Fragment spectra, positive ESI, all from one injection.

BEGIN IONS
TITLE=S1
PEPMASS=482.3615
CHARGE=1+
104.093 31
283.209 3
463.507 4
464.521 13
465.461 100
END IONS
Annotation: Composition C24H53NO6P+; not identified further. A better scan would help confirm this. Much of the strong signal is not assigned to this ion. RT = 21.4 min

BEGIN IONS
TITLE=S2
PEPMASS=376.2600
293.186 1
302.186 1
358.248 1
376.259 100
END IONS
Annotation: Tentatively CC(C)(C)C(=O)Nc1cc(NC(=O)C(C)(C)C)cc(NC(=O)C(C)(C)C)c1 (C21H33N3O3, [M+H]+). RT = 21.5 min.
Possible structures for C21H33N3O3 [M+H]+ (probability): CC(C)(C)C(=O)Nc1cc(NC(=O)C(C)(C)C)cc(NC(=O)C(C)(C)C)c1, p=0.51; CCC1C=CCCC2(CC3CCC4CC5(NC(=N2)N34)OC(C)CCC5O)O1, p=0.04; something else, p=0.45
Assigned peaks: m/z 376.259 precursor; m/z 358.248 C21H32N3O2+ (loss of H2O); m/z 302.186 C17H24N3O2+ (loss of C4H10O); m/z 293.186 C16H25N2O3+ (loss of C5H9N)

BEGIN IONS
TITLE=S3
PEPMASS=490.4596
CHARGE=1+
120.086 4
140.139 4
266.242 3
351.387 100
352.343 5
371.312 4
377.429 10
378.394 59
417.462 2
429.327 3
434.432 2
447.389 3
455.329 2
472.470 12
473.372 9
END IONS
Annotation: C28H56N7+; most likely C28H55N7 as [M+H]+. No structure assigned. A better scan would help confirm this. RT = 21.6 min.
Assigned peaks: m/z 352.343 C20H42N5+ (loss of C8H14N2)

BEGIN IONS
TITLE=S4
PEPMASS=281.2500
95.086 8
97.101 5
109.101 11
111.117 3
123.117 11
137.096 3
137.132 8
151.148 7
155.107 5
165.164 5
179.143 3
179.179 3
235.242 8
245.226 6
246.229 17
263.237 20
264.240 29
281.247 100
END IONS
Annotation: Composition C18H33O2+; not identified further. RT = 21.6 min.
Assigned peaks: m/z 281.247 precursor; m/z 263.237 C18H31O+ (loss of H2O); m/z 245.226 C18H29+ (loss of 2 H2O); m/z 235.242 C17H31+ (loss of CH2O2); m/z 179.179 C13H23+ (loss of C5H10O2); m/z 179.143 C12H19O+ (loss of C6H14O); m/z 165.164 C12H21+ (loss of C6H12O2); m/z 155.107 C9H15O2+ (loss of C9H18); m/z 151.148 C11H19+ (loss of C7H14O2); m/z 137.132 C10H17+ (loss of C8H16O2); m/z 137.096 C9H13O+ (loss of C9H20O); m/z 123.117 C9H15+ (loss of C9H18O2); m/z 111.117 C8H15+ (loss of C10H18O2); m/z 109.101 C8H13+ (loss of C10H20O2); m/z 97.101 C7H13+ (loss of C11H20O2); m/z 95.086 C7H11+ (loss of C11H22O2)

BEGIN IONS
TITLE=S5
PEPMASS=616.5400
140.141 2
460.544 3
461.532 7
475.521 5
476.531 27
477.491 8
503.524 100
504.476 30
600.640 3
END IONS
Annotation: Likely inorganic or metal-containing ion. A better scan would help confirm this. RT = 21.7 min

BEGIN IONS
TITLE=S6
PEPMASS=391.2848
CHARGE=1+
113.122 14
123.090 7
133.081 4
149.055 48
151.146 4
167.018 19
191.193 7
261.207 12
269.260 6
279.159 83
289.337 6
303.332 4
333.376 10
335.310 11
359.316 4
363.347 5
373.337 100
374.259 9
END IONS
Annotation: Ion formula probably C24H39O4+. Much of the strong signal is not assigned to this ion. RT = 21.8 min

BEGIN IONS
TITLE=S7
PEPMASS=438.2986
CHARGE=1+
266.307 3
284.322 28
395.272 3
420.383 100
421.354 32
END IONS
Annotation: Composition C21H45NO6P+; not identified further. A better scan would help confirm this. Much of the strong signal is not assigned to this ion. RT = 21.8 min

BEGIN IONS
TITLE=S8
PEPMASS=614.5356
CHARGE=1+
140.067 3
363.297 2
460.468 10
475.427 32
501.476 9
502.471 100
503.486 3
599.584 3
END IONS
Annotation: Ion formula probably C36H72NO6+. A better scan would help confirm this. RT = 22.0 min.
Assigned peaks: m/z 502.471 C34H62O2+•

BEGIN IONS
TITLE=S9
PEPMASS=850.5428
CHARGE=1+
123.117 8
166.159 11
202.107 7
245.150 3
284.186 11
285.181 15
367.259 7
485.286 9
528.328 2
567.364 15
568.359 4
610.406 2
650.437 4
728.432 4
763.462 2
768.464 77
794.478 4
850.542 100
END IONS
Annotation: By mass alone: 166.159 C11H20N+, 123.117 C9H15+. RT = 22.0 min

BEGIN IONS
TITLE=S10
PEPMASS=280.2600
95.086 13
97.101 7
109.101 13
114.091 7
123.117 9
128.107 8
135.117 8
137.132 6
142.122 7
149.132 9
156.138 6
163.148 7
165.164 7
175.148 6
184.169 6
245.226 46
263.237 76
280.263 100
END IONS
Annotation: Not annotated. RT = 22.0 min

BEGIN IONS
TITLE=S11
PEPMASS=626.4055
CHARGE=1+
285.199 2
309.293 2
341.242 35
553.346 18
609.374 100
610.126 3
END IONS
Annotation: C37H56NO7+; most likely C37H52O7 as [M+NH4]+. No structure assigned. A better scan would help confirm this. RT = 22.0 min.
Assigned peaks: m/z 609.374 C37H53O7+ (loss of NH3)

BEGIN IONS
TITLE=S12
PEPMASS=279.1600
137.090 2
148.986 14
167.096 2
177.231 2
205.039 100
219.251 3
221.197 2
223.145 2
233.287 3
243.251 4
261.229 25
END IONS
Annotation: Ion formula probably C16H23O4+. A better scan would help confirm this. Much of the strong signal is not assigned to this ion. RT = 22.1 min

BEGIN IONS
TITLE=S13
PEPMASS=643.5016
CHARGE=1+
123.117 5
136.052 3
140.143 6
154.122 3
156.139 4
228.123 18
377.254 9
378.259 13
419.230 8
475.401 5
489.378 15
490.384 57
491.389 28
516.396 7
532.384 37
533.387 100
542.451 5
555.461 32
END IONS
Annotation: By mass alone: 140.143 C9H18N+, 123.117 C9H15+. RT = 22.2 min

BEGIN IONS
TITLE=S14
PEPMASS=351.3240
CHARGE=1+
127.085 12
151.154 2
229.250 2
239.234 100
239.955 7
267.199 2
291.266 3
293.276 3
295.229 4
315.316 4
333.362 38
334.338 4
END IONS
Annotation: C19H39N6+; most likely C19H38N6 as [M+H]+. No structure assigned. A better scan would help confirm this. RT = 22.3 min.
Possible structures for C19H38N6 [M+H]+ (probability): CC(C)(C)CC(C)(C)Nc1nc(N)nc(NC(C)(C)CC(C)(C)C)n1 (in silico), p=0.13; something else, p=0.87

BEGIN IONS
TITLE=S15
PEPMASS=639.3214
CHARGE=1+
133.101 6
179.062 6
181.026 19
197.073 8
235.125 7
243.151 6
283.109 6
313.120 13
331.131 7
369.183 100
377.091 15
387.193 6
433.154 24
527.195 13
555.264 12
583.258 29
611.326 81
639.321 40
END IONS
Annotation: Neutral losses: CO to 611.326, C4H8 to 583.258. By mass alone: 133.101 C10H13+. RT = 22.4 min

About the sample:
Organism: Homo sapiens
MS platform: LTQ Orbitrap Velos
Run details: treatment: mock infection (control); time: 48 h; material: primary lung fibroblasts; method: lipidomics LC-MS/MS, HSST3 column, positive mode
Dataset: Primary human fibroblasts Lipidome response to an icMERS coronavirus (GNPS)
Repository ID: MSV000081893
